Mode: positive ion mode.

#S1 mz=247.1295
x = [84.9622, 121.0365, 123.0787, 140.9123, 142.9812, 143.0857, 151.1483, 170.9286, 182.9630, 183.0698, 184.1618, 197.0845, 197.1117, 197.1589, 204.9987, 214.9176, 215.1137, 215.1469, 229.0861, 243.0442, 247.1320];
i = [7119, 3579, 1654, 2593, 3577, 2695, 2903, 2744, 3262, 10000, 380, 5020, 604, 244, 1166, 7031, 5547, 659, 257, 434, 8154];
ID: Not annotated. Retention time: 809 s.

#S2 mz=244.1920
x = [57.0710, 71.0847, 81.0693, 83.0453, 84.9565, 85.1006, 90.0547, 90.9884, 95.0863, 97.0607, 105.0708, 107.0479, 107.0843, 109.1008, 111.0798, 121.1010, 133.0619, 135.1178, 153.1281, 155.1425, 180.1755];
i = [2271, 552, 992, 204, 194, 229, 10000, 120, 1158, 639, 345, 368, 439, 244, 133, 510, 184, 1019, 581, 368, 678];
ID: C13H26NO3+; most likely C13H25NO3 as [M+H]+. No structure assigned. Class: Carboxylic acids and derivatives. (p = 0.95). Retention time: 889 s.
Chance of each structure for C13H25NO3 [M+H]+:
- Ala-C10:0, CCCCCCCCCC(=O)NC(C)C(=O)O, p=24%
- other, p=76%

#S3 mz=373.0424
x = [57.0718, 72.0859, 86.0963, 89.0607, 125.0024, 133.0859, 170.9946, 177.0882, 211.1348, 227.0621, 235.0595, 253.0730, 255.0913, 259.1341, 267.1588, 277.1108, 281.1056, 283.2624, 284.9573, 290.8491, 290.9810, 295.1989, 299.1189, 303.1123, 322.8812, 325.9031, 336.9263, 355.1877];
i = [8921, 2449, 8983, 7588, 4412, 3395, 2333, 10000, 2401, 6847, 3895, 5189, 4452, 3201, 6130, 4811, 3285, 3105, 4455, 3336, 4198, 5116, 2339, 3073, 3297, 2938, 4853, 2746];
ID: No annotation. Retention time: 818 s.

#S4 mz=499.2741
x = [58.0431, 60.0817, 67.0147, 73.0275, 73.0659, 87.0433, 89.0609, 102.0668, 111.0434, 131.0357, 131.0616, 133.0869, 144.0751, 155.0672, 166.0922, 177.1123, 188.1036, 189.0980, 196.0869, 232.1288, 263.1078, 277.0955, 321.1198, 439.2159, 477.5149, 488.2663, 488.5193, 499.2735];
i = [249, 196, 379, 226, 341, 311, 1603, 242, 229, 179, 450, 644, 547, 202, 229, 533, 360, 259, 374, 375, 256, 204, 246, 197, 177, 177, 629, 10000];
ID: Not annotated. Retention time: 767 s.

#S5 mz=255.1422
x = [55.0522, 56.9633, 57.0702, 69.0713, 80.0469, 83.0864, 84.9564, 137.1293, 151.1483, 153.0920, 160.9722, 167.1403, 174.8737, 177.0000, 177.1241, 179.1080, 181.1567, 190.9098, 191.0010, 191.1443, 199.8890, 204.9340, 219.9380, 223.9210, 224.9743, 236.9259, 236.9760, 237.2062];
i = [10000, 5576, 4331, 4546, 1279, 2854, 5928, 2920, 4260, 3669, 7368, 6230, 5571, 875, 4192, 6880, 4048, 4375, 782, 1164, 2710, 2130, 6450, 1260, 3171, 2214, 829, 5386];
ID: No confident match or formula. Retention time: 814 s.

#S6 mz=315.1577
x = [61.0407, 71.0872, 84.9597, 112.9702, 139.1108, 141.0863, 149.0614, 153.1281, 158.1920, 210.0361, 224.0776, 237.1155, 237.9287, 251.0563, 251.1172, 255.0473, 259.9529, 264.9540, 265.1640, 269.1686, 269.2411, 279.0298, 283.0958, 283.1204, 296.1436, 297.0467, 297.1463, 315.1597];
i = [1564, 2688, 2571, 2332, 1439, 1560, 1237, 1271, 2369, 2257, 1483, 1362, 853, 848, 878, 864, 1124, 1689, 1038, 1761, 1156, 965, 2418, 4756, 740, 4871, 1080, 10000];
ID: Losses from the precursor: H2O to 297.1463. Retention time: 875 s.

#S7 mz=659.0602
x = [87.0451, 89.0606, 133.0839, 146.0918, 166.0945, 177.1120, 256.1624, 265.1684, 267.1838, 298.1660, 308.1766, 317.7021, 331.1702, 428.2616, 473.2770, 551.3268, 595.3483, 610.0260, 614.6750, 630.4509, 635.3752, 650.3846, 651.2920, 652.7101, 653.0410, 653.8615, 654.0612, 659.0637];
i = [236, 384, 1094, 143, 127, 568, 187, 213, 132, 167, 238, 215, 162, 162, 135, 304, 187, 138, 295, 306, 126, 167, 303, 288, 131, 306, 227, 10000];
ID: No annotation. Retention time: 772 s.

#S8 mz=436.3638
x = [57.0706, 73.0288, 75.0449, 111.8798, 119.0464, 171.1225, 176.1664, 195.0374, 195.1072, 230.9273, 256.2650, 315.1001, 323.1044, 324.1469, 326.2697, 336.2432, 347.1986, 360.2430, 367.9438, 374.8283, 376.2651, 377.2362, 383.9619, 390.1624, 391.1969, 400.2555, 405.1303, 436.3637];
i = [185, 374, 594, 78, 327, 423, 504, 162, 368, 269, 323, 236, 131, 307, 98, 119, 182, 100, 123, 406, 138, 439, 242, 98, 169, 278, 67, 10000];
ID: No confident match or formula. Retention time: 808 s.

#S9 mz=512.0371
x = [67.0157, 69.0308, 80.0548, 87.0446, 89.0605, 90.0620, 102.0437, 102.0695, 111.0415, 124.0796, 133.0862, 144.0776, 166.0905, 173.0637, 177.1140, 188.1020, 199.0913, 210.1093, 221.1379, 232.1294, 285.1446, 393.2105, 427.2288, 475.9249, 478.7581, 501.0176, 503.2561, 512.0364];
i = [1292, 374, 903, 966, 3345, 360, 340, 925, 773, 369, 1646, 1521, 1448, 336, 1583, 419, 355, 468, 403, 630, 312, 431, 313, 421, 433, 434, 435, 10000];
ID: Not annotated. Retention time: 771 s.

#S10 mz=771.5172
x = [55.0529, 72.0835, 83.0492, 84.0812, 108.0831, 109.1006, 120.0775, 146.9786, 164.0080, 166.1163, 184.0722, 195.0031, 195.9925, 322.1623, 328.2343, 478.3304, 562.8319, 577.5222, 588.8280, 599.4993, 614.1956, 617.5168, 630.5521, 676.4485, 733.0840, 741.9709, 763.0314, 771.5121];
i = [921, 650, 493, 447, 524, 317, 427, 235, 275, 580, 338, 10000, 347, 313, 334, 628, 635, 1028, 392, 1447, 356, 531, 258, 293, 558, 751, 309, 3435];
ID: Best ion formula, uncertain: C40H77NaO10P+. Retention time: 900 s.

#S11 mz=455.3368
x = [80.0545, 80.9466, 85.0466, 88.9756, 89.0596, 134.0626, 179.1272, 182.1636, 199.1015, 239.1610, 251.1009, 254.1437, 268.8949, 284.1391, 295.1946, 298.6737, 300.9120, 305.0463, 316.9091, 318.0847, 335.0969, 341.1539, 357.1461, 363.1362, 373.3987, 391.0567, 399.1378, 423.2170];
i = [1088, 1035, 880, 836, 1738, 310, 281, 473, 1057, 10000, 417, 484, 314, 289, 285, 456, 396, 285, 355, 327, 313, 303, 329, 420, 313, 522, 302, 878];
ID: Best ion formula, uncertain: C24H48NaO6+. (p = 0.59). Retention time: 862 s.

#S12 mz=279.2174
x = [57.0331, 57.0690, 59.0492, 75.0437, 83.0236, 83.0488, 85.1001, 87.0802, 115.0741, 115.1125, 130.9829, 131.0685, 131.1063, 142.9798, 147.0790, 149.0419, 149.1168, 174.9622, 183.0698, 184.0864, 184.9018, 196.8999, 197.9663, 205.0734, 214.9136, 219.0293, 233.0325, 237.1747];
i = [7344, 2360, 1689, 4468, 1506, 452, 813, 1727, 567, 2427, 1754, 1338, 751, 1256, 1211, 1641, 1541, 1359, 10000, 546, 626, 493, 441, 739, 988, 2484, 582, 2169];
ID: Unassigned. Retention time: 835 s.

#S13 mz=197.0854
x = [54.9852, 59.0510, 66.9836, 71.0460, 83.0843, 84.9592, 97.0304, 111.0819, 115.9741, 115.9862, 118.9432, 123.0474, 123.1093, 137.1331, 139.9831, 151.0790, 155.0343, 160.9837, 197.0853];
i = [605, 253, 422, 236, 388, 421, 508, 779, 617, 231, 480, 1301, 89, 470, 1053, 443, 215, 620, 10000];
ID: Losses from the precursor: CH2O2 to 151.0790. Retention time: 891 s.

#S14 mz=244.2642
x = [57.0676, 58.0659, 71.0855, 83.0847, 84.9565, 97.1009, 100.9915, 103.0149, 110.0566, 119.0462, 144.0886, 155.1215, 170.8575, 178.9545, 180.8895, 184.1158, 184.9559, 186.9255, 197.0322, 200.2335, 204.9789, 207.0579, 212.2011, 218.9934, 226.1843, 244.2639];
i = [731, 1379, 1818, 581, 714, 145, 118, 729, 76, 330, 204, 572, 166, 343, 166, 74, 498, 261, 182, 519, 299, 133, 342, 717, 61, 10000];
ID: C15H34NO+; most likely C15H33NO as [M+H]+. No structure assigned. Retention time: 831 s.

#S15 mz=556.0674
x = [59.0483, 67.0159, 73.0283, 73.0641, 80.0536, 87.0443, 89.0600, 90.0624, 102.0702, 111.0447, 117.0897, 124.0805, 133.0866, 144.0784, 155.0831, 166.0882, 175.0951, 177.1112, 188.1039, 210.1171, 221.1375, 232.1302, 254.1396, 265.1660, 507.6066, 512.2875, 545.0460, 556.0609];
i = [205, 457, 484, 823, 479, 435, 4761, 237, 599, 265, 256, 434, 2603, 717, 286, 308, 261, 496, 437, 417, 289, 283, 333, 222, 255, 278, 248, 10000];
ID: Unassigned. Retention time: 784 s.

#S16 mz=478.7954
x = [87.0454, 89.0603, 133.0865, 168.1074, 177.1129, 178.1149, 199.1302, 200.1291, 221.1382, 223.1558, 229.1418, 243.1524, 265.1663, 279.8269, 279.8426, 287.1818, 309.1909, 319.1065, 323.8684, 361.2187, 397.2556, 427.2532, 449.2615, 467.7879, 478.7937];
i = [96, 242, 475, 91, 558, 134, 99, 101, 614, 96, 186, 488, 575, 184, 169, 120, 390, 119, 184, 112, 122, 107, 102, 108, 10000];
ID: Unknown. Retention time: 770 s.

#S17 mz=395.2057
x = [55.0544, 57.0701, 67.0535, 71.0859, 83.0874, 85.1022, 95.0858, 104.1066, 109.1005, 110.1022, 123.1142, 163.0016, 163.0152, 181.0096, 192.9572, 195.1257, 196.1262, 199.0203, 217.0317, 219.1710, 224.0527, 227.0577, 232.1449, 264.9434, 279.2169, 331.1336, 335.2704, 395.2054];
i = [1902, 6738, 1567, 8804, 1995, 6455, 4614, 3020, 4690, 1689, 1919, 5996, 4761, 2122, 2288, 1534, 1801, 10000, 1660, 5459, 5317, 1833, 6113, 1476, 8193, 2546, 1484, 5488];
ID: Losses from the precursor: C6H8O6 to 219.1710. Retention time: 899 s.

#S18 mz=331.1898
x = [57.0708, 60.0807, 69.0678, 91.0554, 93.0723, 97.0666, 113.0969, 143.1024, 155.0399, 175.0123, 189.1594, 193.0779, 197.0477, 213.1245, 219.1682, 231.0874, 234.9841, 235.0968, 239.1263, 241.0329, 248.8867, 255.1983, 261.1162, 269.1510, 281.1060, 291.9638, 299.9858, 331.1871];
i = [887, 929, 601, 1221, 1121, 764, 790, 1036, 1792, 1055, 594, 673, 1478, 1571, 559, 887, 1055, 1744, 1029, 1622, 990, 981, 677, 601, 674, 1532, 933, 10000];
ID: Best ion formula, uncertain: C18H28NaO4+. Retention time: 887 s.

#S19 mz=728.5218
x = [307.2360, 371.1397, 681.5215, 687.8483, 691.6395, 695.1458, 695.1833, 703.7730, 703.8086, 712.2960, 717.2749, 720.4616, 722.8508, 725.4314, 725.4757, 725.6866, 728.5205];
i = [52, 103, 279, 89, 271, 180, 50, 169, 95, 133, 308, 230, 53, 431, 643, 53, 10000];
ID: Best ion formula, uncertain: C38H76NNaO8P+. Another ion of the same compound would help confirm this. Retention time: 879 s.

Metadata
Source: Mus musculus
Instrument: 6545 Q-TOF LC/MS
Study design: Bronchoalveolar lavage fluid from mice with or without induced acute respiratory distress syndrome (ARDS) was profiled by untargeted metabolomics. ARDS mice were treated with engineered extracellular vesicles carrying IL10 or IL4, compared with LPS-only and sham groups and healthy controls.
Extract: chloroform-methanol-water (1:3:1)
Health: healthy
Latitude and longitude as deposited: 40.00 N, 83.02 W
Treatment: untreated
Material: bronchoalveolar lavage fluid
Data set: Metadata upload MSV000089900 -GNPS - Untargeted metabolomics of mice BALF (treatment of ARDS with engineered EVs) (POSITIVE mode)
